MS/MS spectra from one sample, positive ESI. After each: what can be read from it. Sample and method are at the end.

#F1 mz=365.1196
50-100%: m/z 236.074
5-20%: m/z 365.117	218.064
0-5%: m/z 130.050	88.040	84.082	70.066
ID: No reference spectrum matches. No confident formula. Retention time: 12.7 min.

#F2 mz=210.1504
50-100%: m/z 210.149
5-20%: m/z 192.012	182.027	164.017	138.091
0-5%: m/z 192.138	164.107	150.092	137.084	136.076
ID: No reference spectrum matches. No confident formula. Retention time: 12.8 min.

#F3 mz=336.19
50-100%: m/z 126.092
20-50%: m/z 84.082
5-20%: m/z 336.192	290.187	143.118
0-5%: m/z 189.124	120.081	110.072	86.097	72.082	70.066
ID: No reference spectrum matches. No confident formula. Low-mass fragments fit 84.082 C5H10N+. Possible markers: 84.082 (lysine or pipecolate immonium). Retention time: 12.8 min.

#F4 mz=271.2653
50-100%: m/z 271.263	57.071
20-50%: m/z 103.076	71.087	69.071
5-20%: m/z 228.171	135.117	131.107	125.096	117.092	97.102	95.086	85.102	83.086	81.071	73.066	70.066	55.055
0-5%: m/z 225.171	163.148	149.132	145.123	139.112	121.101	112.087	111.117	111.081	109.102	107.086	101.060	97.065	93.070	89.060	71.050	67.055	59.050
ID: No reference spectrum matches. No confident formula. Low-mass fragments fit 111.117 C8H15+, 97.102 C7H13+, 89.060 C4H9O2+, 85.102 C6H13+, 83.086 C6H11+, 71.087 C5H11+, 70.066 C4H8N+, 69.071 C5H9+, 67.055 C5H7+, 59.050 C3H7O+, 57.071 C4H9+, 55.055 C4H7+. Possible markers: 70.066 (proline immonium). Retention time: 13.1 min.

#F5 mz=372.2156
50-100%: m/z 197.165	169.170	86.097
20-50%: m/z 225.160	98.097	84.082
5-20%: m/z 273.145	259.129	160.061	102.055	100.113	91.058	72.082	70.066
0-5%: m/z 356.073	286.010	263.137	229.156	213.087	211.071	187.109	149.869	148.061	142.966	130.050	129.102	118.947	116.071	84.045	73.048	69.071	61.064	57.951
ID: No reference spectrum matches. No confident formula. Low-mass fragments fit 169.170 C10H21N2+, 102.055 C4H8NO2+, 100.113 C6H14N+, 98.097 C6H12N+, 86.097 C5H12N+, 84.082 C5H10N+, 72.082 C4H10N+, 70.066 C4H8N+. Possible markers: 86.097 (leucine or isoleucine immonium), 84.082 (lysine or pipecolate immonium). Retention time: 12.6 min.

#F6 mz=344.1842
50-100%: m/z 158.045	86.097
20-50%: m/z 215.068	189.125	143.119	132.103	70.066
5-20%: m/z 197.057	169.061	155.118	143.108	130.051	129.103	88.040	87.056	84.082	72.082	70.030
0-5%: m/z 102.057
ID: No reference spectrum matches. No confident formula. Low-mass fragments fit 88.040 C3H6NO2+, 87.056 C3H7N2O+, 86.097 C5H12N+, 84.082 C5H10N+, 72.082 C4H10N+, 70.066 C4H8N+, 70.030 C3H4NO+. Possible markers: 86.097 (leucine or isoleucine immonium), 70.066 (proline immonium). Retention time: 12.7 min.

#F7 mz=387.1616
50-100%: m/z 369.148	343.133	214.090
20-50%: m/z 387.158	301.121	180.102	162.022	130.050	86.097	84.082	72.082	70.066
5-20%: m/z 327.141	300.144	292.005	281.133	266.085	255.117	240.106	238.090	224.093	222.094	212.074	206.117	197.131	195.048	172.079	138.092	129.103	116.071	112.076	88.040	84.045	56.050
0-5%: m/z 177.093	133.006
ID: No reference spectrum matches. No confident formula. Low-mass fragments fit 116.071 C5H10NO2+, 88.040 C3H6NO2+, 86.097 C5H12N+, 84.082 C5H10N+, 84.045 C4H6NO+, 72.082 C4H10N+, 70.066 C4H8N+, 56.050 C3H6N+. Possible markers: 86.097 (leucine or isoleucine immonium), 84.082 (lysine or pipecolate immonium), 70.066 (proline immonium). Retention time: 12.7 min.

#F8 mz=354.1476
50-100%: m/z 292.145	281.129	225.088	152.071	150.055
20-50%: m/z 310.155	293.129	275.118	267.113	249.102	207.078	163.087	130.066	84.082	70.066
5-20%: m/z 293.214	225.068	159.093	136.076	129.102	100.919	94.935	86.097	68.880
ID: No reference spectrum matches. No confident formula. Low-mass fragments fit 130.066 C9H8N+, 86.097 C5H12N+, 84.082 C5H10N+, 70.066 C4H8N+. Possible markers: 130.066 (indole methylene), 84.082 (lysine or pipecolate immonium), 70.066 (proline immonium). Retention time: 12.9 min.

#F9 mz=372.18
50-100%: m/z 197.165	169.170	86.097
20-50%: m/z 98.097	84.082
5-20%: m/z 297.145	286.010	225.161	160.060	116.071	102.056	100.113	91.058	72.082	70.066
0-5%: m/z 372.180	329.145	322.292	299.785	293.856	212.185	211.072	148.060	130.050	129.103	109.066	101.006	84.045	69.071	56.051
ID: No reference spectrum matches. No confident formula. Low-mass fragments fit 169.170 C10H21N2+, 116.071 C5H10NO2+, 102.056 C4H8NO2+, 100.113 C6H14N+, 98.097 C6H12N+, 86.097 C5H12N+, 84.082 C5H10N+, 72.082 C4H10N+, 70.066 C4H8N+. Possible markers: 86.097 (leucine or isoleucine immonium), 84.082 (lysine or pipecolate immonium), 70.066 (proline immonium). Retention time: 12.7 min.

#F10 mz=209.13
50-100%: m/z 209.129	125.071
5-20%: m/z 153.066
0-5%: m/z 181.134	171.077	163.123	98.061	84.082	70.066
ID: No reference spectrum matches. No confident formula. Low-mass fragments fit 70.066 C4H8N+. Retention time: 13.0 min.

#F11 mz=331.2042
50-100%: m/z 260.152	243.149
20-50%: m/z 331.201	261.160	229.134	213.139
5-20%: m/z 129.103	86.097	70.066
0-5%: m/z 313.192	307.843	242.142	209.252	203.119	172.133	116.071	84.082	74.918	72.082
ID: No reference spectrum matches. No confident formula. Low-mass fragments fit 86.097 C5H12N+, 70.066 C4H8N+. Retention time: 12.6 min.

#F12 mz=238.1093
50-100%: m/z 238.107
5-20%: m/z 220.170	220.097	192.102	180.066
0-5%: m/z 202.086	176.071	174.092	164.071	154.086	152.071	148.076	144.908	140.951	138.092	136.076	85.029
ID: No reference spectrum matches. No confident formula. Retention time: 12.9 min.

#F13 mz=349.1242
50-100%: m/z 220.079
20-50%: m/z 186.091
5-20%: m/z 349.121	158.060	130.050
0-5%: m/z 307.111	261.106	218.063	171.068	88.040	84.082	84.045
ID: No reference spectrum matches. No confident formula. Retention time: 13.0 min.

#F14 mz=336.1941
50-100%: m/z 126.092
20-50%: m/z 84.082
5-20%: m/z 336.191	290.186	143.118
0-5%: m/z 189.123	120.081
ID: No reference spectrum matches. No confident formula. Low-mass fragments fit 84.082 C5H10N+. Possible markers: 84.082 (lysine or pipecolate immonium). Retention time: 13.0 min.

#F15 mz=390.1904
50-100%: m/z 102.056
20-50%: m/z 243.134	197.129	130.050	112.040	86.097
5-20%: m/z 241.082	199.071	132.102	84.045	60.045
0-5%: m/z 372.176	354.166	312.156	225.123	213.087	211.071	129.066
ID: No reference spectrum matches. No confident formula. Low-mass fragments fit 112.040 C5H6NO2+, 102.056 C4H8NO2+, 86.097 C5H12N+, 84.045 C4H6NO+, 60.045 C2H6NO+. Possible markers: 86.097 (leucine or isoleucine immonium). Retention time: 12.6 min.

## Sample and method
Source: Streptomyces coelicolor
Acquired on: Diones UltiMate 3000
Preparation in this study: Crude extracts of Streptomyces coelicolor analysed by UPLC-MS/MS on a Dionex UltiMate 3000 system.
Project: Streptomyces data August 2019
